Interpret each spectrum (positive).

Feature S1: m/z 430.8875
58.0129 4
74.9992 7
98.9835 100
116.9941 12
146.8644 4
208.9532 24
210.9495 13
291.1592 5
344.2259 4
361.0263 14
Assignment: Reads as inorganic or metal-containing ion. (p = 0.80). Retention time: 8 s.

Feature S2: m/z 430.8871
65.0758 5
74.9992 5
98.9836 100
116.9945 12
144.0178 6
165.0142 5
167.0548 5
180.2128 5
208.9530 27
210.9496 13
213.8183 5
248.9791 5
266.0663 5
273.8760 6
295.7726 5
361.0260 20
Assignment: Reads as inorganic or metal-containing ion. (p = 0.80). Retention time: 23 s.

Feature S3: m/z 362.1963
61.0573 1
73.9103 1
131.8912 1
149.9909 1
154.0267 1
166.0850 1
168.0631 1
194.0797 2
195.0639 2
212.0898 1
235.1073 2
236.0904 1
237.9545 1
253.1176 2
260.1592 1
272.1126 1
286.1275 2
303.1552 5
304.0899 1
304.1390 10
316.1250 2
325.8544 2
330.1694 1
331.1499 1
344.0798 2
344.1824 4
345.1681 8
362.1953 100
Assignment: Precursor loses NH3 to 345.1681, CH4O to 330.1694. Retention time: 46 s.

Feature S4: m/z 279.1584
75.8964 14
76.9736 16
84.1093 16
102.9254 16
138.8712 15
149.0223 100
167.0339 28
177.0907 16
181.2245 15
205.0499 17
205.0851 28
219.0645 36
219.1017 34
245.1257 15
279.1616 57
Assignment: Likely formula C16H22O4 ([M+H]+, ion C16H23O4+). Retention time: 3 s.

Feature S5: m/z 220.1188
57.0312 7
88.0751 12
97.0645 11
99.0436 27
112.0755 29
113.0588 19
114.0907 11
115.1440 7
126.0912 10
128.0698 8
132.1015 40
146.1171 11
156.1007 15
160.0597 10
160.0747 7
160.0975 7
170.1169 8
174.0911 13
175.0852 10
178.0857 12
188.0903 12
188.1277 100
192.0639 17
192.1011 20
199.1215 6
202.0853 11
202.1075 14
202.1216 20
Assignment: Likely formula C9H17NO5 ([M+H]+, ion C9H18NO5+). Retention time: 60 s.

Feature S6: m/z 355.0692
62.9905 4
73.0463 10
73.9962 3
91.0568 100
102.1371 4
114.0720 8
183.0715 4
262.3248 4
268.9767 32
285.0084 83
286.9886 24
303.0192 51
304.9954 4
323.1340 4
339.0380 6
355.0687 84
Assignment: Reads as siloxane background ion. This scan alone may not settle the call. (p = 0.93). Retention time: 5 s.

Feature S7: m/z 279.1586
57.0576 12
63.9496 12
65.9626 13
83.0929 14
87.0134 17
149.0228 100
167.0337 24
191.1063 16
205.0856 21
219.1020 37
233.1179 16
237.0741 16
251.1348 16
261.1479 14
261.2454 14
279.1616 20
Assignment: Likely formula C16H22O4 ([M+H]+, ion C16H23O4+). (p = 0.87). Retention time: 28 s.
Assigned peaks: m/z 149.0228 C8H5O3+; m/z 167.0337 C8H7O4+; m/z 191.1063 C12H15O2+; m/z 205.0856 C12H13O3+; m/z 261.1479 C16H21O3+
Candidates for C16H22O4 [M+H]+, with the chance of each: Dibutyl phthalate, CCCCOC(=O)c1ccccc1C(=O)OCCCC: 0.21; Diisobutyl phthalate, CC(C)COC(=O)c1ccccc1C(=O)OCC(C)C: 0.04; other: 0.75

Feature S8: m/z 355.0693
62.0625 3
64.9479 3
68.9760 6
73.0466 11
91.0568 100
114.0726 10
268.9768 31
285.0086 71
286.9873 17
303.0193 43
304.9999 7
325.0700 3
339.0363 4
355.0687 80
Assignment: Reads as siloxane background ion. This scan alone may not settle the call. (p = 0.93). Retention time: 19 s.

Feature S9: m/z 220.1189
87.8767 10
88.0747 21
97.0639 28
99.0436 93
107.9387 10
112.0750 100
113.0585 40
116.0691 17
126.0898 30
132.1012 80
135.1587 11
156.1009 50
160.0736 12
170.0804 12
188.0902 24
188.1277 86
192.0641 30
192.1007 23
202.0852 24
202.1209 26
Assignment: By mass alone: 156.1009 C8H14NO2+, 132.1012 C6H14NO2+, 112.0750 C6H10NO+, 99.0436 C5H7O2+, 88.0747 C4H10NO+. Retention time: 70 s.

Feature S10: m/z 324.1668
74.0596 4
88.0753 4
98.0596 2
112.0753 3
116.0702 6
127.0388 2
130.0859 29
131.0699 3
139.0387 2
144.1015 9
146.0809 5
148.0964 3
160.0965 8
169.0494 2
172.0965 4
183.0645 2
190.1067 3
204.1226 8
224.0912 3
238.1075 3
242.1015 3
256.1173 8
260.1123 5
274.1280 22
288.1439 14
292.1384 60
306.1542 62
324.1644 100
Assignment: Precursor loses 2 H2O to 288.1439. By mass alone: 172.0965 C8H14NO3+, 160.0965 C7H14NO3+, 146.0809 C6H12NO3+, 144.1015 C7H14NO2+, 131.0699 C6H11O3+, 130.0859 C6H12NO2+, 116.0702 C5H10NO2+, 88.0753 C4H10NO+, 74.0596 C3H8NO+. Retention time: 50 s.

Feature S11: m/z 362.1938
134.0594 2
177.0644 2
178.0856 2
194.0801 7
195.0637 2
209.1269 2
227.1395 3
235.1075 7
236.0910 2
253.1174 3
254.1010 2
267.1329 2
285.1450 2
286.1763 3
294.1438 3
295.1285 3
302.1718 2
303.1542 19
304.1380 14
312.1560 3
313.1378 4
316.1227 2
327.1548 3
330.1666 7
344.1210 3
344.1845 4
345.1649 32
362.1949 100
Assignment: Best ion formula, uncertain: C20H28NO5+. This spectrum alone may not be enough to confirm it. Retention time: 55 s.

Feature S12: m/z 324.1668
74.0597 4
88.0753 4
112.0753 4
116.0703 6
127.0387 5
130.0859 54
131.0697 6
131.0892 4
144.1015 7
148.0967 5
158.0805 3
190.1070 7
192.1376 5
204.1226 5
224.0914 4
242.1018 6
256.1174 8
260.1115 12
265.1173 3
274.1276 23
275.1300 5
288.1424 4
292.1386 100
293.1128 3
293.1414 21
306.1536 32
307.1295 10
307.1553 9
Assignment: By mass alone: 144.1015 C7H14NO2+, 131.0697 C6H11O3+, 130.0859 C6H12NO2+, 116.0703 C5H10NO2+. Retention time: 37 s.

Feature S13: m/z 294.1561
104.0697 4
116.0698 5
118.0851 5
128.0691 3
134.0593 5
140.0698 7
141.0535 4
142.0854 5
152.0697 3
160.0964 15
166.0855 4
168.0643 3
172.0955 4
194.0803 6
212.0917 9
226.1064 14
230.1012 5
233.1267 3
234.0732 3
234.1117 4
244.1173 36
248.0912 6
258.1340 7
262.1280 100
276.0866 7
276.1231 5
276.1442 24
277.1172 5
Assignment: Precursor loses H2O to 276.1442. By mass alone: 160.0964 C7H14NO3+, 118.0851 C5H12NO2+. Retention time: 60 s.

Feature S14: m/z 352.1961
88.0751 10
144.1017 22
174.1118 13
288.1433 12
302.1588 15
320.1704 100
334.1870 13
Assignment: By mass alone: 174.1118 C8H16NO3+, 144.1017 C7H14NO2+, 88.0751 C4H10NO+. Retention time: 38 s.

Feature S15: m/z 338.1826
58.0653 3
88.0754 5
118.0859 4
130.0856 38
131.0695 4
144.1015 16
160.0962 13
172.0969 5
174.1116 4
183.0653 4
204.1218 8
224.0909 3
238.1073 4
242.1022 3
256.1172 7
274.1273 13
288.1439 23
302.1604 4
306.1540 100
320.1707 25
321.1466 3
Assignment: Precursor loses H2O to 320.1707. By mass alone: 160.0962 C7H14NO3+, 144.1015 C7H14NO2+, 130.0856 C6H12NO2+. Retention time: 37 s.

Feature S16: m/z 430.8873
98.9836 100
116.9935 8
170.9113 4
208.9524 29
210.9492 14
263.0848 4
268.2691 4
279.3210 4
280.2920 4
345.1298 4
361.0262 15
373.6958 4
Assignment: Reads as inorganic or metal-containing ion. (p = 0.80). Retention time: 9 s.

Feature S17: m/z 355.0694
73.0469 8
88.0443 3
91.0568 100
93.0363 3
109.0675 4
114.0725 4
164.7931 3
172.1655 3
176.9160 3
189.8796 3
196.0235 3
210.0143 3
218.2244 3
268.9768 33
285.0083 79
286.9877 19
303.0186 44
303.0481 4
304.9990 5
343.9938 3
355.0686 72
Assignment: Reads as siloxane background ion. This scan alone may not settle the call. (p = 0.93). Retention time: 17 s.

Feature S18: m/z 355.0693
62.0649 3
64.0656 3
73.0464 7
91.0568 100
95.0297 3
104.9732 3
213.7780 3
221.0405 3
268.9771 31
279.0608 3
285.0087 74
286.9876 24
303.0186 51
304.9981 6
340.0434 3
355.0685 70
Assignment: Reads as siloxane background ion. This scan alone may not settle the call. (p = 0.93). Retention time: 31 s.

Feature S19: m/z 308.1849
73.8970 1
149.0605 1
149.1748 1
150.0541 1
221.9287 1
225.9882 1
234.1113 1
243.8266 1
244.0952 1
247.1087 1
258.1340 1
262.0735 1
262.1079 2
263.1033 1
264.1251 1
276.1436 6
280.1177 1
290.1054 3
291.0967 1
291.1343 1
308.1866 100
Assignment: Probably not a sample metabolite as such: calcium adduct ion, CaC12H29N4ONa+. (p = 0.60). Retention time: 72 s.

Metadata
Source given for the study: environmental samples
MS platform: Q Exactive
Setting: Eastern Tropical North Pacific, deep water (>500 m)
Material: deep seawater dissolved organic matter
Dataset: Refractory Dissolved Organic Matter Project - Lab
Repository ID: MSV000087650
